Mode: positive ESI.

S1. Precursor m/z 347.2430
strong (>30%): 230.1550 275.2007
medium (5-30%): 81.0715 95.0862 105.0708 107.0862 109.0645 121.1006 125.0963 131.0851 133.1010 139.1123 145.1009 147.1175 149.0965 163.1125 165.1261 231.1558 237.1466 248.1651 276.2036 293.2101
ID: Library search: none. No confident formula. Low-mass fragments fit 147.1175 C11H15+, 107.0862 C8H11+, 105.0708 C8H9+, 95.0862 C7H11+. Elutes at 3.9 min.

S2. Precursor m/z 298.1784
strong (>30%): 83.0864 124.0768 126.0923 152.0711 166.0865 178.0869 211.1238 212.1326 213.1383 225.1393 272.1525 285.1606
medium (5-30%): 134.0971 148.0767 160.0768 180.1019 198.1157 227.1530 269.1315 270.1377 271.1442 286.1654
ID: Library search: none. No confident formula. Low-mass fragments fit 134.0971 C9H12N+, 126.0923 C7H12NO+, 124.0768 C7H10NO+, 83.0864 C6H11+. Elutes at 4.2 min.

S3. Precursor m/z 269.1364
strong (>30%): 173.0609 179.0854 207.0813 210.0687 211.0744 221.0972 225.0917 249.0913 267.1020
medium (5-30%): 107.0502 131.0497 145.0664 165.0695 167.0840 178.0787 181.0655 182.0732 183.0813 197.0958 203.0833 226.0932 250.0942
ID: Probably not a sample metabolite as such: calcium adduct ion, CaC12H25N2S+. Elutes at 3.7 min.

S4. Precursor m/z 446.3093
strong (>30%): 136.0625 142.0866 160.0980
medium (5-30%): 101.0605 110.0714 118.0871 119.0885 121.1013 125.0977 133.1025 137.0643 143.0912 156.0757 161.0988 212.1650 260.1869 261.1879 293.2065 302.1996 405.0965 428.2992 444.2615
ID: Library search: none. Candidate ion formulas, none certain: C19H40N7O5+ 0.09. Mass differences fit H2O to 428.2992. Low-mass fragments fit 160.0980 C7H14NO3+, 133.1025 C10H13+, 125.0977 C8H13O+, 121.1013 C9H13+, 118.0871 C5H12NO2+, 110.0714 C5H8N3+, 101.0605 C5H9O2+. Elutes at 4.3 min.

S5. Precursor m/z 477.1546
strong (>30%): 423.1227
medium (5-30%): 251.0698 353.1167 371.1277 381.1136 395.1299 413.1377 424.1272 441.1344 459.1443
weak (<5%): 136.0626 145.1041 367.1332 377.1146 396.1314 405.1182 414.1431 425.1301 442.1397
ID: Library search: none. No confident formula. Mass differences fit 2 H2O to 441.1344, 3 H2O to 423.1227. Elutes at 3.9 min.

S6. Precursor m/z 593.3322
strong (>30%): 343.1670 [C19H23N2O4+] 344.1738 [C19H24N2O4+•] 593.3344 [precursor]
medium (5-30%): 345.1772 468.2507 [C26H34N3O5+] 469.2578 [C26H35N3O5+•] 470.2624
weak (<5%): 346.1796 367.2086 [C27H27O+]
ID: Ion C33H45N4O6+, likely [M+H]+ of C33H44N4O6; structure open. Likely class: Tetrapyrroles and derivatives. Elutes at 4.2 min.
Chance of each structure for C33H44N4O6 [M+H]+: CCC1=C(C)C(Cc2[nH]c(C=C3N=C(CC4NC(=O)C(C)C4CC)C(C)=C3CCC(=O)O)c(CCC(=O)O)c2C)NC1=O (in silico) (0.16); other (0.84)

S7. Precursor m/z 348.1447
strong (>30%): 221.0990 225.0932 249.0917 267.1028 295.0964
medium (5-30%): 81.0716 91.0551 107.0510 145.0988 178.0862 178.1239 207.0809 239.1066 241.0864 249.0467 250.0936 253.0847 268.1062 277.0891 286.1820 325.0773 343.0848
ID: The ion is C18H22NO6+. This scan alone may not settle the call. Elutes at 3.8 min.

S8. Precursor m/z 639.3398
strong (>30%): 345.1816 [C19H25N2O4+] 470.2654 514.2546 639.3400 [precursor]
medium (5-30%): 180.1017 344.1738 [C16H26NO7+] 346.1832 471.2705 472.2735 515.2589 637.3278
weak (<5%): 126.0908 166.0865 [C9H12NO2+] 170.0807 343.1652 347.1883 367.2076 [C27H27O+] 369.2254 469.2578 [C23H37N2O8+] 516.2642
ID: Tentative composition C34H47N4O8+. Elutes at 4.0 min.

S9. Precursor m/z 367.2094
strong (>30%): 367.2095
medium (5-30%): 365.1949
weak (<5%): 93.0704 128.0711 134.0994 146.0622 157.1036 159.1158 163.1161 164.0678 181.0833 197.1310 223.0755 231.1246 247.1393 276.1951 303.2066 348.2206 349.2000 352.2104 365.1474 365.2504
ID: Tentative composition C18H32NaO6+. Elutes at 4.1 min.

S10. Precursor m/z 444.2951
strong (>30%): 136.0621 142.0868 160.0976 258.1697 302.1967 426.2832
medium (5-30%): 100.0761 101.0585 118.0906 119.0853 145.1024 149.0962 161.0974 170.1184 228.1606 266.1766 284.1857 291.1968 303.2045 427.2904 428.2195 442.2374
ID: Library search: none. Candidate ion formulas, none certain: C21H43NNaO7+ 0.25. Low-mass fragments fit 145.1024 C11H13+. Elutes at 4.1 min.

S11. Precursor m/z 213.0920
strong (>30%): 91.0549 [C7H7+] 120.0578 [C8H8O+•] 152.0636 [C12H8+•] 165.0713 [C13H9+ (loss of CH4O2)] 166.0772 167.0866 [C13H11+ (loss of CH2O2)] 176.0624 [C14H8+•]
medium (5-30%): 92.0580 105.0707 [C8H9+] 107.0499 [C7H7O+] 119.0488 128.0639 141.0716 [C11H9+ (loss of C3H4O2)] 144.0580 153.0705 [C12H9+ (loss of C2H4O2)] 169.0690 177.0710 [C14H9+ (loss of 2 H2O)] 194.0748 [C14H10O+•] 195.0836 197.0588 198.0654 213.0881
ID: Ion C14H13O2+, likely [M+H]+ of C14H12O2; structure open. Elutes at 3.9 min.
Chance of each structure for C14H12O2 [M+H]+: 3-[(E)-2-(4-hydroxyphenyl)ethenyl]phenol, Oc1ccc(C=Cc2cccc(O)c2)cc1 (0.08); stilbene-4,4'-diol, Oc1ccc(C=Cc2ccc(O)cc2)cc1 (0.07); other (0.85)

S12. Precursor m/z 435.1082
strong (>30%): 107.0501 [C7H7O+] 323.0562 [C18H11O6+] 399.0886 [C24H15O6+ (loss of 2 H2O)] 417.0961
medium (5-30%): 311.0558 [C17H11O6+] 312.0602 324.0601 371.0934 [C23H15O5+ (loss of CH2O2 + H2O)] 384.0623 400.0915 401.0683 [C23H13O7+ (loss of CH6O)] 402.0746 [C23H14O7+•] 403.0765 418.1024 435.1097 [precursor]
weak (<5%): 108.0539 299.0558 [C16H11O6+] 315.1391 333.0741 347.0906 356.0695 385.0678
ID: Ion C24H19O8+, likely [M+H]+ of C24H18O8; structure open. Elutes at 4.1 min.

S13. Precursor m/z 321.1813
strong (>30%): 108.0813 [C7H10N+] 126.0917 [C7H12NO+] 136.0766 [C8H10NO+] 150.0920 [C9H12NO+] 168.1018 178.0870 [C10H12NO2+]
medium (5-30%): 83.0865 [C6H11+] 84.0870 105.0712 [C8H9+] 109.0854 134.0954 135.0426 137.0918 151.0941 196.0967 233.1665 [C14H21N2O+ (loss of C3H4O3)] 241.0728 259.0867 261.1557 275.1767 [C16H23N2O2+ (loss of CH2O2)] 277.0975 304.2685
ID: Ion C17H25N2O4+, likely [M+H]+ of C17H24N2O4; structure open. Elutes at 4.0 min.

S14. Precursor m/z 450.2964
strong (>30%): 110.0726 404.2918 450.2946
medium (5-30%): 136.0614 137.0648 156.0772 405.2920 406.3061 448.2705
weak (<5%): 91.0546 93.0725 95.0597 107.0497 107.0838 111.0771 112.0886 123.0442 187.1493 318.2126 405.0961 430.2827 447.2809
ID: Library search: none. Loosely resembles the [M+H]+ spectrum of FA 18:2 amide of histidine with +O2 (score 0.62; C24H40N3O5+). Candidate ion formulas, none certain: C24H40N3O5+ 0.49. Mass differences fit CH2O2 to 404.2918. Low-mass fragments fit 156.0772 C6H10N3O2+, 91.0546 C7H7+. Elutes at 4.3 min.

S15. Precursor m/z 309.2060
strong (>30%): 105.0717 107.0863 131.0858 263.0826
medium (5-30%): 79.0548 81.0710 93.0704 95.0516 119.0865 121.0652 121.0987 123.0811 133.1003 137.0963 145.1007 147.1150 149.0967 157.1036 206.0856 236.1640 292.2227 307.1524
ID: Tentative composition C18H29O4+. Much of the strong signal is not assigned to this ion. Elutes at 4.2 min.

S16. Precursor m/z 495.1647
strong (>30%): 423.1231 [C27H19O5+ (loss of H8O4)]
medium (5-30%): 371.1297 [C24H19O4+] 395.1286 [C26H19O4+] 413.1410 [C26H21O5+ (loss of CH6O4)] 414.1398 424.1268 441.1311 459.1421
weak (<5%): 251.0711 353.1180 [C24H17O3+] 367.1295 377.1201 [C26H17O3+] 381.1136 [C25H17O4+] 396.1334 425.1240 442.1364 460.1450 493.2994
ID: Tentative composition C27H27O9+. Elutes at 3.9 min.

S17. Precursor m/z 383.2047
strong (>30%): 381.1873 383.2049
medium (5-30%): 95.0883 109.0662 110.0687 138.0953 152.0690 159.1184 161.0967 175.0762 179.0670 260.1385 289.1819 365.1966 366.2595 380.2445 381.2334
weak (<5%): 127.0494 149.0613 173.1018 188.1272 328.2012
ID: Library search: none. No confident formula. Mass differences fit H2O to 365.1966. Low-mass fragments fit 159.1184 C12H15+, 109.0662 C7H9O+. Elutes at 3.8 min.

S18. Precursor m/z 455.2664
strong (>30%): 330.1817 [C18H24N3O3+]
medium (5-30%): 95.0513 146.0938 [C5H12N3O2+] 163.0901 165.1045 178.0879 [C10H12NO2+] 214.1311 251.1279 253.1414 257.0463 271.1442 [C16H19N2O2+] 272.1492 275.0578 275.1371 288.1719 [C16H22N3O2+] 293.1523 [C15H21N2O4+] 331.1866 332.1904 452.2666 453.2645 455.2720 [precursor]
weak (<5%): 81.0726
ID: Tentative composition C25H35N4O4+. Elutes at 4.0 min.

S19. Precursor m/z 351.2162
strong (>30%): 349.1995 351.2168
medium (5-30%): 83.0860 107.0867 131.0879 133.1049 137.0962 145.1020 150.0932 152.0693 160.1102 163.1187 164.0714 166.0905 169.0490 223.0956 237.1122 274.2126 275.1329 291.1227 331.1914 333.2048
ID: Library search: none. No confident formula. Low-mass fragments fit 150.0932 C9H12NO+, 145.1020 C11H13+, 107.0867 C8H11+, 83.0860 C6H11+. Elutes at 4.3 min.

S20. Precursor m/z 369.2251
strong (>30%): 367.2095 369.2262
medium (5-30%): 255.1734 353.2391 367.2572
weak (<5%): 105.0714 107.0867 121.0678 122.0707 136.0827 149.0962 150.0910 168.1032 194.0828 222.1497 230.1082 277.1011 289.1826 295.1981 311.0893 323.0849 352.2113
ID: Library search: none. No confident formula. Low-mass fragments fit 107.0867 C8H11+, 105.0714 C8H9+. Elutes at 4.0 min.

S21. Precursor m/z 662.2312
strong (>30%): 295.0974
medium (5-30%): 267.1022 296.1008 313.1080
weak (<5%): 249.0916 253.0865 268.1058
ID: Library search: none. Candidate ion formulas, none certain: C28H40NO17+ 0.89. The first would be C28H36O17 as [M+NH4]+. Under C28H40NO17+: fragment formulas: 313.1080 C18H17O5+, 295.0974 C18H15O4+, 267.1022 C17H15O3+. Elutes at 3.7 min.

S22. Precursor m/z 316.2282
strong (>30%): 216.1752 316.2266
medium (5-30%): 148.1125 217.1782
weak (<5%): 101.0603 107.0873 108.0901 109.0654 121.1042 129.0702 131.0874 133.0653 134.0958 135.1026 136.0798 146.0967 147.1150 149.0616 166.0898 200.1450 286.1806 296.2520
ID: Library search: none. Candidate ion formulas, none certain: C20H30NO2+ 0.71. The first would be C20H29NO2 as [M+H]+. Under C20H30NO2+: main product ions: 286.1806 C18H24NO2+, 216.1752 C15H22N+, 200.1450 C14H18N+, 149.0616 C9H9O2+, 148.1125 C10H14N+, 146.0967 C10H12N+, 133.0653 C9H9O+, 129.0702 C10H9+, 109.0654 C7H9O+, 101.0603 C5H9O2+. Elutes at 4.1 min.

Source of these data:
Species: Ceratotherium simum simum
Acquired on: maXis
Preparation in this study: Serum extracted with methanol; C18 reversed-phase UHPLC on Bruker maXis Q-TOF, positive mode LC-MS/MS.
Material: serum
Extract: methanol
Study: SD Zoo - Rhino serum - 2020
